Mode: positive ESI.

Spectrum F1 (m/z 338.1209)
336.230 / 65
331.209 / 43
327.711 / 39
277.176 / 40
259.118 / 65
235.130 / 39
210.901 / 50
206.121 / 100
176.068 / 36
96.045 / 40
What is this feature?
Tentative composition C16H20NO7+. A better scan would help confirm this. RT 1.9 min.

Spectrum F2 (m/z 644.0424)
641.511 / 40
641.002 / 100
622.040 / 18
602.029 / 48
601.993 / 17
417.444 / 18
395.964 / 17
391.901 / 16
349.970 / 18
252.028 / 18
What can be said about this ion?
Mass differences fit C2H2O to 602.029, C3H6 to 601.993. RT 2.1 min.

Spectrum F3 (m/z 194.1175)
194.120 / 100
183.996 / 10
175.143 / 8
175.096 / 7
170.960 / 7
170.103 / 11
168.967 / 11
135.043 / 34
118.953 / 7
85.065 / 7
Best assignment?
Tentative composition C11H16NO2+. RT 2.1 min.

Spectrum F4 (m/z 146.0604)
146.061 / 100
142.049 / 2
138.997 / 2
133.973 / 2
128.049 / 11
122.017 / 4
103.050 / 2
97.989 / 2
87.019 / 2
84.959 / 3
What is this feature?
Composition C9H8NO+; not identified further. Possibly formed in the source. RT 2.1 min.

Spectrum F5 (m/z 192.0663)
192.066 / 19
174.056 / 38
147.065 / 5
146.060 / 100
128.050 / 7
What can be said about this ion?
Likely (2-oxo-2,3-dihydro-1H-indol-3-yl)acetic acid, O=C(O)CC1C(O)=Nc2ccccc21 (C10H9NO3, [M+H]+). Class: Indoles and derivatives. (p = 0.78). RT 2.2 min.
Candidates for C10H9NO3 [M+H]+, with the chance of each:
(2-oxo-2,3-dihydro-1H-indol-3-yl)acetic acid, O=C(O)CC1C(O)=Nc2ccccc21: 0.78
4-hydroxy-1,2-dihydroquinoline-2-carboxylic acid, O=C(O)C1C=C(O)c2ccccc2N1: 0.03
something else: 0.19
Assigned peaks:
192.066 C10H10NO3+ (precursor)
174.056 C10H8NO2+ (H2O lost)
146.060 C9H8NO+ (CH2O2 lost)
128.050 C9H6N+ (CH2O2 + H2O lost)

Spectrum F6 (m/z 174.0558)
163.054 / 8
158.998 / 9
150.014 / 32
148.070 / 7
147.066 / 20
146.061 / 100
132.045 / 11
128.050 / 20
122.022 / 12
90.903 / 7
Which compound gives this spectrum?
Tentative composition C10H8NO2+. A better scan would help confirm this. (p = 0.81). RT 2.2 min.
Candidates, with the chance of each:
(2-oxo-2,3-dihydro-1H-indol-3-yl)acetic acid, O=C(O)CC1C(O)=Nc2ccccc21 as [M+H-H2O]+: 0.18
N-Phenylmaleimide, O=C1C=CC(=O)N1c1ccccc1 as [M+H]+: 0.03
something else: 0.79
Assigned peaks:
146.061 C9H8NO+ (CO lost)
132.045 C8H6NO+ (C2H2O lost)
128.050 C9H6N+ (CH2O2 lost)

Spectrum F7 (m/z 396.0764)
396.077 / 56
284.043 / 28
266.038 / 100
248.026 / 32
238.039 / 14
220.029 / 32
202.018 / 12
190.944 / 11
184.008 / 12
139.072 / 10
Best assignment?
Candidate ion formulas, none certain: C17H19ClN3O4S+ (score 0.08, explains 82%). RT 2.2 min.

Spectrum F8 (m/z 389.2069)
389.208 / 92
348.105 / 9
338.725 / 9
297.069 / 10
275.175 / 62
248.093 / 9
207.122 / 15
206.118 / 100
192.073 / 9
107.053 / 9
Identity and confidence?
Ion C21H29N2O5+, likely [M+H]+ of C21H28N2O5; structure open. (p = 0.84). RT 2.2 min.
Candidates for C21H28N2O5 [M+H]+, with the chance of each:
CC(NC(CCc1ccccc1)C(=O)O)C(=O)N1C(C(=O)O)CC2CCCC21: 0.34
something else: 0.66
Assigned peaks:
389.208 C21H29N2O5+ (precursor)
275.175 C16H23N2O2+ (C5H6O3 lost)
248.093 C13H14NO4+ (C8H15NO lost)
206.118 C12H16NO2+ (C9H13NO3 lost)

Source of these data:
Organism: Homo sapiens
Instrument: impact
Preparation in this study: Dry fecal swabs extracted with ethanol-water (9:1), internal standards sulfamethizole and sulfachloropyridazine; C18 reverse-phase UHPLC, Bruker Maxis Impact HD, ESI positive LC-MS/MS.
Sample metadata: material: feces; clinical group: healthy; time: day 18; extract: ethanol-water (9:1); method: C18 reverse phase, ESI positive, Maxis Impact HD
Project: Malawi Legume Study
MassIVE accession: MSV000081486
